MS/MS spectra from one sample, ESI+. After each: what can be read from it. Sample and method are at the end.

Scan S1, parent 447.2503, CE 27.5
55.0551 51 C4H7+
57.0343 61 C3H5O+
67.0550 47 C5H7+
81.0705 46 C6H9+
98.9846 73 H4O4P+
113.0001 100 CH6O4P+
136.9998 58 C3H6O4P+
155.0105 70 C3H8O5P+
311.2578 55 C19H35O3+
447.2504 84 C22H40O7P+ precursor
Identity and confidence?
Tentatively the lipid LPG 16:1 (C22H43O9P, [M+H-2H2O]+). Estimated probability 0.54.

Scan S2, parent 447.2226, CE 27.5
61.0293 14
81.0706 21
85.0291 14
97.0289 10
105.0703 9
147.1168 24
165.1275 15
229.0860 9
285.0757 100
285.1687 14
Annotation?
Best ion formula, uncertain: C21H35O10+.

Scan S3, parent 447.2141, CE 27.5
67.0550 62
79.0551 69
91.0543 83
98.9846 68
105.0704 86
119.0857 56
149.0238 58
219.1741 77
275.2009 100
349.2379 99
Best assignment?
Mass differences fit H3PO4 to 349.2379. Fragments with one fitting formula: 119.0857 C9H11+, 105.0704 C8H9+, 91.0543 C7H7+. Often a marker: 91.0543 (benzyl or tropylium); isomers are possible. Candidate ion formulas, none certain: C21H36O8P+, score 0.49.

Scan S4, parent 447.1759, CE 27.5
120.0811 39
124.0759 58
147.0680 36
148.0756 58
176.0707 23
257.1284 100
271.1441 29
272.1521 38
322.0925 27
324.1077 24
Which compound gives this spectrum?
Mass differences fit C6H8O6 to 271.1441. Candidate ion formulas, none certain: C22H27N2O8+, score 0.77. If right, neutral C22H26N2O8, [M+H]+. Under C22H27N2O8+: fragment formulas: 324.1077 C15H18NO7+, 322.0925 C15H16NO7+, 271.1441 C16H19N2O2+, 257.1284 C15H17N2O2+, 176.0707 C10H10NO2+, 148.0756 C9H10NO+, 124.0759 C7H10NO+, 120.0811 C8H10N+.

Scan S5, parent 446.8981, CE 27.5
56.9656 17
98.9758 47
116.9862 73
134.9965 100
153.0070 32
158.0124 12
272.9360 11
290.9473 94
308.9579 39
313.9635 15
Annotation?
Likely inorganic or metal-containing ion. Estimated probability 0.65.

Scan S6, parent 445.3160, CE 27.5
55.0551 60 C4H7+
67.0550 66 C5H7+
69.0706 77 C5H9+
81.0706 100 C6H9+
83.0862 62 C6H11+
93.0704 47 C7H9+
95.0860 85 C7H11+
109.1014 42 C8H13+
315.2529 92 C18H35O4+
371.2802 43 C21H39O5+ (loss of C3H6O2)
Best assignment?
Best ion formula, uncertain: C24H45O7+. Estimated probability 0.61.

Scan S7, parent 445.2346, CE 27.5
79.0549 35 C6H7+
81.0705 36 C6H9+
91.0541 34 C7H7+
93.0704 43 C7H9+
105.0703 35 C8H9+
113.0001 100 CH6O4P+
119.0857 46 C9H11+
241.1950 52 C18H25+
259.2053 39 C18H27O+
333.2422 92 C21H33O3+
Annotation?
C22H38O7P+; most likely C22H37O7P as [M+H]+. No structure assigned. Estimated probability 0.83.
Ranked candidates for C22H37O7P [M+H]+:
- CCC=CCC=CCC=CCC=CCCCCC(=O)OCC(O)COP(=O)(O)OC (in silico), p=0.08
- CCC=CCC=CCC=CCC=CCCCCC(=O)OC(CO)COP(=O)(O)OC (in silico), p=0.03
- none of these, p=0.89

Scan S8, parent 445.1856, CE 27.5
161.0595 18 C10H9O2+
167.0703 100 C9H11O3+
175.0755 24 C11H11O2+
187.0753 25 C12H11O2+
309.1116 17 C19H17O4+
321.1122 20
326.1147 15 C19H18O5+•
341.1389 18 C20H21O5+
352.1309 14 C21H20O5+•
353.1382 17 C21H21O5+ (loss of C3H8O3)
What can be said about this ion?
C24H29O8+; most likely C24H28O8 as [M+H]+. No structure assigned. Estimated probability 0.83.

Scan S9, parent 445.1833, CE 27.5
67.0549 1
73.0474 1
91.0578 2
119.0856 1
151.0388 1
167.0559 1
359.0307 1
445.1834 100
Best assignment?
Best ion formula, uncertain: C22H30NaO8+.

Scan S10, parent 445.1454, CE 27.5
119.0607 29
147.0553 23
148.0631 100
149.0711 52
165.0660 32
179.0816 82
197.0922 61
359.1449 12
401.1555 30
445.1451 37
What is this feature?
Mass differences fit CO2 to 401.1555, C3H2O3 to 359.1449. Candidate ion formulas, none certain: C18H25N2O11+, score 0.89. If right, neutral C18H24N2O11, [M+H]+. Under C18H25N2O11+: peaks explained: 401.1555 C17H25N2O9+, 359.1449 C15H23N2O8+, 197.0922 C9H13N2O3+, 179.0816 C9H11N2O2+, 165.0660 C8H9N2O2+, 149.0711 C8H9N2O+, 147.0553 C8H7N2O+, 119.0607 C7H7N2+.

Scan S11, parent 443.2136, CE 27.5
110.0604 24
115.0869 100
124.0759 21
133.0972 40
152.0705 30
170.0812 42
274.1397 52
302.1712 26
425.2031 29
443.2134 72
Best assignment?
Mass differences fit H2O to 425.2031. Candidate ion formulas, none certain: C19H31N4O8+, score 0.59. If right, neutral C19H30N4O8, [M+H]+. Under C19H31N4O8+: fragments: 425.2031 C19H29N4O7+, 302.1712 C13H24N3O5+, 274.1397 C11H20N3O5+, 170.0812 C8H12NO3+, 152.0705 C8H10NO2+, 133.0972 C5H13N2O2+, 124.0759 C7H10NO+, 115.0869 C5H11N2O+, 110.0604 C6H8NO+.

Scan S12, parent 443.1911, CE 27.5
123.0443 72 C7H7O2+
135.0804 14 C9H11O+
139.0390 100 C7H7O3+
147.0438 6 C9H7O2+
151.0391 10 C8H7O3+
153.0183 34 C7H5O4+
165.0555 5 C9H9O3+
233.1179 8 C14H17O3+
263.1281 6 C15H19O4+
273.0758 6
Best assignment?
C21H31O10+; most likely C21H30O10 as [M+H]+. No structure assigned. Estimated probability 0.72.

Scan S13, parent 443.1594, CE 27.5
54.0347 4 C3H4N+
69.9964 5
81.0454 22 C4H5N2+
82.0532 8
115.0869 9 C5H11N2O+
122.0715 100 C6H8N3+
123.0793 99 C6H9N3+•
274.1404 5 C11H20N3O5+
281.1068 65 C12H17N4O2S+
443.1598 66 C18H27N4O7S+ precursor
What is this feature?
Best ion formula, uncertain: C18H27N4O7S+. Estimated probability 0.67.
Ranked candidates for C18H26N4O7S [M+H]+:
- Cc1ncc(Cn2c(C)c(CCOC3OC(CO)C(O)C(O)C3O)sc2=O)c(N)n1 (in silico), p=0.17
- none of these, p=0.83

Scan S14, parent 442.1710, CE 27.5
91.0548 5 C7H7+
119.0494 17 C8H7O+
119.0731 5
134.0813 14 C5H12NO3+
139.0390 9 C7H7O3+
147.0441 100 C9H7O2+
217.0735 5
230.0810 3
280.1178 8 C14H18NO5+
315.1340 5
Best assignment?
Best ion formula, uncertain: C20H28NO10+. Estimated probability 0.88.

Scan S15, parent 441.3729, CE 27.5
69.0705 8 C5H9+
81.0704 10 C6H9+
95.0861 15 C7H11+
107.0859 12 C8H11+
109.1015 8 C8H13+
121.1013 9 C9H13+
123.1170 7 C9H15+
135.1169 7 C10H15+
149.0963 11 C10H13O+
441.3725 100 C30H49O2+ precursor
What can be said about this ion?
C30H49O2+; most likely C30H48O2 as [M+H]+. No structure assigned. Likely class: Prenol lipids. Estimated probability 0.80.
Ranked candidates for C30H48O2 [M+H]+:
- allobetulone, CC1(C)CCC23CCC4(C)C(CCC5C6(C)CCC(=O)C(C)(C)C6CCC54C)C2C1OC3, p=0.08
- Canophyllal, CC1C(=O)CCC2C1(C)CCC1C2(C)CCC2(C)C3CC(C)(C)CCC3(C=O)CCC12C, p=0.06
- none of these, p=0.86

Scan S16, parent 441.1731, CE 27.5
81.0707 5 C6H9+
95.0860 6 C7H11+
153.0183 16 C7H5O4+
161.0293 8
245.0639 7 C8H14NaO7+
287.0366 24 C9H12NaO9+
289.0528 19 C9H14NaO9+
355.1728 7 C16H28NaO7+ (loss of C3H2O3)
397.1833 42 C18H30NaO8+ (loss of CO2)
441.1734 100 C19H30NaO10+ precursor
Annotation?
Best ion formula, uncertain: C19H30NaO10+. Estimated probability 0.82.

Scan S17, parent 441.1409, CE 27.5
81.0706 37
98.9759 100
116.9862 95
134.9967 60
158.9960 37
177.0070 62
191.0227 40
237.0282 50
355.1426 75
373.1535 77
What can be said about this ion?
Likely calcium adduct ion: CaC17H27N3O8+. Estimated probability 0.62.

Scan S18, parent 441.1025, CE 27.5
193.0495 100 C10H9O4+
194.0529 3
Which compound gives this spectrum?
Best ion formula, uncertain: C19H21O12+. Estimated probability 0.54.

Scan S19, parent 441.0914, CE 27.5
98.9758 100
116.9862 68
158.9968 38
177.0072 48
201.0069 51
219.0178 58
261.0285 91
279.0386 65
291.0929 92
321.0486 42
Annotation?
Mass differences fit C6H10O5 to 279.0386, C6H12O6 to 261.0285, C12H20O10 to 116.9862.

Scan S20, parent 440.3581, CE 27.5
57.0708 23 C4H9+
71.0863 21 C5H11+
85.1017 24 C6H13+
89.0603 100 C4H9O2+
107.0706 4 C4H11O3+
133.0860 48 C6H13O3+
177.1122 18 C8H17O4+
229.2165 4 C14H29O2+
283.1760 13 C12H27O7+
423.3304 14
Best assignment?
[M+NH4]+ of C22H46O7; a weak lead is CCCCCCCCCCOCCOCCOCCOCCOCCOCCO or something close to it. Likely class: Organooxygen compounds. Estimated probability 0.63.
Ranked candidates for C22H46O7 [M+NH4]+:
- CCCCCCCCCCOCCOCCOCCOCCOCCOCCO, p=0.63
- CC(C)CCCCCCCOCCOCCOCCOCCOCCOCCO, p=0.06
- none of these, p=0.31

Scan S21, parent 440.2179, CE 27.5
140.0704 3
148.0755 3
168.0656 3
199.0869 3
225.1020 4
255.1130 15 C15H15N2O2+
269.1283 4 C16H17N2O2+
297.1234 6 C17H17N2O3+
315.1336 100 C17H19N2O4+
316.1370 3
Best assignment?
Best ion formula, uncertain: C24H30N3O5+. Estimated probability 0.69.

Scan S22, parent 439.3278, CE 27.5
60.0565 28
67.0551 21 C5H7+
72.0451 17 C3H6NO+
76.0513 73
81.0705 19 C6H9+
95.0861 14 C7H11+
118.0502 16 C4H8NO3+
177.0981 25 C5H13N4O3+
364.2847 100 C22H38NO3+ (loss of CH5N3O)
439.3277 60 C23H43N4O4+ precursor
Identity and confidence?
C23H43N4O4+; most likely C23H42N4O4 as [M+H]+. No structure assigned. Estimated probability 0.78.

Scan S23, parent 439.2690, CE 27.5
67.0550 100 C5H7+
81.0342 28 C5H5O+
81.0706 25 C6H9+
85.0291 18 C4H5O2+
91.0548 20 C7H7+
109.1015 70 C8H13+
173.1175 19 C9H17O3+
193.1223 33 C12H17O2+
211.1328 33 C12H19O3+
439.2703 46 C24H39O7+ precursor
Identity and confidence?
C24H39O7+; most likely C24H38O7 as [M+H]+. No structure assigned. Estimated probability 0.75.

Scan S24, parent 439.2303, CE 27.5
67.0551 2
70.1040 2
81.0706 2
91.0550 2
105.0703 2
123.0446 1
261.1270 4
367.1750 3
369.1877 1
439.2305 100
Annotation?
Fragments with one fitting formula: 105.0703 C8H9+.

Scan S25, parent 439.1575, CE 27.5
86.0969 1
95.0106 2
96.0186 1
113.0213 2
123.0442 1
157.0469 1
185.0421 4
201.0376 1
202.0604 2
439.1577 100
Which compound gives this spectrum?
Fragments with one fitting formula: 123.0442 C7H7O2+, 86.0969 C5H12N+. Often a marker: 86.0969 (leucine or isoleucine immonium); isomers are possible.

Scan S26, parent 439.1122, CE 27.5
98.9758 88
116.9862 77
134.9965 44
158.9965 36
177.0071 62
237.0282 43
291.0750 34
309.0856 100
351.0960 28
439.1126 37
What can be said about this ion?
Likely calcium adduct ion: CaC15H27O12+. Estimated probability 0.79.

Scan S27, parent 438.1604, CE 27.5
67.0551 13 C5H7+
81.0342 11 C5H5O+
85.0290 21 C4H5O2+
85.0654 21 C5H9O+
95.0496 32 C6H7O+
127.0391 18 C6H7O3+
127.0755 16 C7H11O2+
141.0546 29 C7H9O3+
155.0702 100 C8H11O3+
173.0809 35 C8H13O4+
Identity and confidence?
C17H28NO12+; most likely C17H24O12 as [M+NH4]+. No structure assigned. Estimated probability 0.86.

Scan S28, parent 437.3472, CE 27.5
57.0708 37 C4H9+
71.0863 26 C5H11+
73.0655 6 C4H9O+
85.1019 19 C6H13+
89.0603 100 C4H9O2+
107.0707 5 C4H11O3+
130.0863 3
133.0860 34 C6H13O3+
177.1124 9 C8H17O4+
283.1696 3
Best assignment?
[M+H]+ of C23H48O7; a weak lead is CCCCCCCCCCCOCCOCCOCCOCCOCCOCCO or something close to it. Likely class: Organooxygen compounds. Estimated probability 0.60.
Ranked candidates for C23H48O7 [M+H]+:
- CCCCCCCCCCCOCCOCCOCCOCCOCCOCCO, p=0.60
- none of these, p=0.40

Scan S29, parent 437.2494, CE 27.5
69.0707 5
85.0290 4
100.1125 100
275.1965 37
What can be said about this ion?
Mass differences fit C6H10O5 to 275.1965. Candidate ion formulas, none certain: C19H37N2O9+, score 0.51. Under C19H37N2O9+: fragments: 275.1965 C13H27N2O4+, 100.1125 C6H14N+, 69.0707 C5H9+.

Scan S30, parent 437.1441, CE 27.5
107.0496 100 C7H7O+
139.0389 4 C7H7O3+
149.0600 6 C9H9O2+
151.0389 5 C8H7O3+
181.0500 5 C9H9O4+
193.0498 5 C10H9O4+
275.0916 7 C15H15O5+
287.0904 5
341.1017 7 C19H17O6+ (loss of C2H8O4)
353.1023 6 C20H17O6+ (loss of CH8O4)
What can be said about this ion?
[M+H]+ of C21H24O10; probably Nothofagin, O=C(CCc1ccc(O)cc1)c1c(O)cc(O)c(C2OC(CO)C(O)C(O)C2O)c1O or a near isomer. Likely class: Linear 1,3-diarylpropanoids. Estimated probability 0.71.
Ranked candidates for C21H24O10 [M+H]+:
- Nothofagin, O=C(CCc1ccc(O)cc1)c1c(O)cc(O)c(C2OC(CO)C(O)C(O)C2O)c1O, p=0.45
- Phloridzin, O=C(CCc1ccc(O)cc1)c1c(O)cc(O)cc1OC1OC(CO)C(O)C(O)C1O, p=0.03
- none of these, p=0.52

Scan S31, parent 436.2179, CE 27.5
56.9656 5
84.0815 10 C5H10N+
85.0291 5 C4H5O2+
91.0548 5 C7H7+
93.0704 6 C7H9+
98.9758 6
121.0650 100 C8H9O+
137.0599 5 C8H9O2+
138.0913 28 C8H12NO+
237.0277 5
Which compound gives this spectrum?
Best ion formula, uncertain: C19H34NO10+. Estimated probability 0.51.

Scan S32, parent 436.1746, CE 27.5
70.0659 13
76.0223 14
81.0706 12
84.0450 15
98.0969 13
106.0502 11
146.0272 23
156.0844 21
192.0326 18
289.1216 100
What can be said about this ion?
Fragments with one fitting formula: 106.0502 C3H8NO3+, 98.0969 C6H12N+. Candidate ion formulas, none certain: C17H30N3O8S+, score 0.28.

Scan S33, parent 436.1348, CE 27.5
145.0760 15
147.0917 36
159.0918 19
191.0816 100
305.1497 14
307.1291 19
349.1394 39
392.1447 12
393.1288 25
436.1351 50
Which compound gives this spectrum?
Mass differences fit HNCO to 393.1288, CO2 to 392.1447. Candidate ion formulas, none certain: C19H22N3O9+, score 0.78. If right, neutral C19H21N3O9, [M+H]+. Under C19H22N3O9+: fragments: 393.1288 C18H21N2O8+, 392.1447 C18H22N3O7+, 349.1394 C17H21N2O6+, 307.1291 C15H19N2O5+, 305.1497 C16H21N2O4+, 191.0816 C10H11N2O2+, 159.0918 C10H11N2+, 147.0917 C9H11N2+, 145.0760 C9H9N2+.

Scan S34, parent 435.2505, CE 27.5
55.0550 27 C4H7+
67.0550 57 C5H7+
69.0707 28 C5H9+
79.0549 17 C6H7+
81.0705 54 C6H9+
95.0860 47 C7H11+
98.9847 86 H4O4P+
109.1015 30 C8H13+
173.0213 17 C3H10O6P+
337.2739 100 C21H37O3+ (loss of H3PO4)
Best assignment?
Tentatively the lipid LPA 18:2 (C21H39O7P, [M+H]+). Estimated probability 0.50.

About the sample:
Study organism: Indigofera bungeana
Instrument: Q Exactive
Title: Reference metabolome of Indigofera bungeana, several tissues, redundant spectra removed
